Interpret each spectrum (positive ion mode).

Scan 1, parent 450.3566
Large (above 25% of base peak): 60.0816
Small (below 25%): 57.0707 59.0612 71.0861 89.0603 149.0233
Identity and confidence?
Low-mass fragments fit 149.0233 C8H5O3+, 71.0861 C5H11+. Possible markers: 149.0233 (phthalate). No formula scored well. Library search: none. Eluted at 5.2 min.

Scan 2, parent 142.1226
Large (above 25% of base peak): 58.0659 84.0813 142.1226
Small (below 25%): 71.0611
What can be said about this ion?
C8H16NO+; most likely C8H15NO as [M+H]+. No structure assigned. Eluted at 5.2 min.
Peak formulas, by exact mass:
- 58.0659 C3H8N+
- 84.0813 C5H10N+
- 142.1226 C8H16NO+ (precursor)

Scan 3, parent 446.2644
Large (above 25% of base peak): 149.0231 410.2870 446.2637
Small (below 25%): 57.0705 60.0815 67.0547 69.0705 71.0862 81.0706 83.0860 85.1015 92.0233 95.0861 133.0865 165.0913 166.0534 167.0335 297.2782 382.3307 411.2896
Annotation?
Low-mass fragments fit 95.0861 C7H11+, 85.1015 C6H13+, 81.0706 C6H9+, 71.0862 C5H11+, 69.0705 C5H9+, 60.0815 C3H10N+, 57.0705 C4H9+. No formula scored well. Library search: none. Eluted at 5.2 min.

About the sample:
Source: Homo sapiens
MS platform: Q-Exactive MS
Study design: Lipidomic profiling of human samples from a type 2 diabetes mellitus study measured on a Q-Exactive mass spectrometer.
Title: Lipidomic data of type 2 diabetes mellitus collected via Q-Exactive MS
